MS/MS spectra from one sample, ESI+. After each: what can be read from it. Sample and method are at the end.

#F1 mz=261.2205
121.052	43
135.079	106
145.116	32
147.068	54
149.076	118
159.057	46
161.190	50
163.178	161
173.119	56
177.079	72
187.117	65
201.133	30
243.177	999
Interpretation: Ion formula C18H29O+; adduct and structure open. A better scan would help confirm this. Much of the strong signal is not assigned to this ion. Retention 599 s.

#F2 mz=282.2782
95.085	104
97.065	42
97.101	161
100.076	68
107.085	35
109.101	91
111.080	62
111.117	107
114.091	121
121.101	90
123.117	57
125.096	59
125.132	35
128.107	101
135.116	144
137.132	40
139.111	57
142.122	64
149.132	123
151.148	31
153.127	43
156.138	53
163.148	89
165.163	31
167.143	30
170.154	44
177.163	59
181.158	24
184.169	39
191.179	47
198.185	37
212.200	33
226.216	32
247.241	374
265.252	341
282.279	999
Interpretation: Tentatively the lipid FA 18:1 amide (C18H35NO, [M+H]+). (p = 0.53). Retention 593 s.
Annotated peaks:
95.085 C7H11+
97.065 C6H9O+
97.101 C7H13+
100.076 C5H10NO+
107.085 C8H11+
109.101 C8H13+
111.080 C7H11O+
111.117 C8H15+
114.091 C6H12NO+
121.101 C9H13+
123.117 C9H15+
125.096 C8H13O+
125.132 C9H17+
128.107 C7H14NO+
135.116 C10H15+
137.132 C10H17+
139.111 C9H15O+
142.122 C8H16NO+
149.132 C11H17+
151.148 C11H19+
153.127 C10H17O+
156.138 C9H18NO+
165.163 C12H21+
167.143 C11H19O+
170.154 C10H20NO+
181.158 C12H21O+
184.169 C11H22NO+ loss of C7H14
198.185 C12H24NO+ loss of C6H12
212.200 C13H26NO+ loss of C5H10
226.216 C14H28NO+ loss of C4H8
247.241 C18H31+ loss of H2O + NH3
265.252 C18H33O+ loss of NH3
282.279 C18H36NO+ precursor

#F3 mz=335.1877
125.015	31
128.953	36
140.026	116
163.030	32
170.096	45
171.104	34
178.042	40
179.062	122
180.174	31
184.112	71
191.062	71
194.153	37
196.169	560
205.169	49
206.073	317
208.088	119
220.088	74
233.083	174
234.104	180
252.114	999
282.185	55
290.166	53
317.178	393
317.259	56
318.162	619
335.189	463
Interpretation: Likely formula C19H27ClN2O ([M+H]+, ion C19H28ClN2O+). (p = 0.88). Retention 586 s.
Annotated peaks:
140.026 C7H7ClN+
170.096 C12H12N+
179.062 C11H12Cl+
184.112 C13H14N+
191.062 C12H12Cl+
196.169 C12H22NO+
205.169 C13H21N2+
206.073 C12H13ClN+
208.088 C12H15ClN+
220.088 C13H15ClN+
233.083 C13H14ClN2+
234.104 C14H17ClN+
252.114 C14H19ClNO+ loss of C5H9N
290.166 C18H25ClN+ loss of CH3NO
317.178 C19H26ClN2+ loss of H2O
318.162 C19H25ClNO+ loss of NH3
335.189 C19H28ClN2O+ precursor

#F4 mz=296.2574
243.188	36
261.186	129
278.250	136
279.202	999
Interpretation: Ion formula C18H34NO2+; adduct and structure open. A better scan would help confirm this. Much of the strong signal is not assigned to this ion. Retention 619 s.

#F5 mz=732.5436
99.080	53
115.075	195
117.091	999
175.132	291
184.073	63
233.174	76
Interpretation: [M+NH4]+ of C36H74O13, probably PPG (12), CC(O)COC(C)COC(C)COC(C)COC(C)COC(C)COC(C)COC(C)COC(C)COC(C)COC(C)COC(C)CO. Likely class: Organooxygen compounds. (p = 0.88). Retention 613 s.
Annotated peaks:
99.080 C6H11O+
115.075 C6H11O2+
117.091 C6H13O2+
175.132 C9H19O3+
233.174 C12H25O4+
Structure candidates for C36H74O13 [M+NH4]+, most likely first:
PPG (12), CC(O)COC(C)COC(C)COC(C)COC(C)COC(C)COC(C)COC(C)COC(C)COC(C)COC(C)COC(C)CO 88%
other 12%

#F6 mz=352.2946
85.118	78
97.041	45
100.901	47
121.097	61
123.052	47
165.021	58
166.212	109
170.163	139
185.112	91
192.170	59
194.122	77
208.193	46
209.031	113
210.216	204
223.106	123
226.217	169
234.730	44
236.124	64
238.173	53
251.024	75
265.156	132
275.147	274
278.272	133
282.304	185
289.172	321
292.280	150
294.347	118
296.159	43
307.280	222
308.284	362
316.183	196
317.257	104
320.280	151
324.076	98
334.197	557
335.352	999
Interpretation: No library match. No formula scored well. Neutral losses: H2O + NH3 to 317.257. Low-mass fragments fit 121.097 C4H13N2O2+. Retention 596 s.

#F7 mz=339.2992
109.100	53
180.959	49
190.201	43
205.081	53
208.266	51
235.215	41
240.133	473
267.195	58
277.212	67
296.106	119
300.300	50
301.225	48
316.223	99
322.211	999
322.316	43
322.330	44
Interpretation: Ion formula C20H39N2O2+; adduct and structure open. A better scan would help confirm this. Retention 621 s.

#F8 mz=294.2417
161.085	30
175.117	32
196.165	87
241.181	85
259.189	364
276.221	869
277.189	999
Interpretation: Ion formula C18H32NO2+; adduct and structure open. A better scan would help confirm this. Much of the strong signal is not assigned to this ion. Retention 592 s.

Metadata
Organism or sample type: Mus musculus
MS platform: LTQ Orbitrap Velos
Preparation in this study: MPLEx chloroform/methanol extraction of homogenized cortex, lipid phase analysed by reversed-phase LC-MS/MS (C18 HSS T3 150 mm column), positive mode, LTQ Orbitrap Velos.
This injection: method: LC-MS/MS lipidomics, positive mode, C18 150 mm; extract: MPLEx chloroform/methanol, lipid phase; time: 2 days; material: brain cortex; treatment: wild-type West Nile virus; strain: C57BL/6J
Dataset: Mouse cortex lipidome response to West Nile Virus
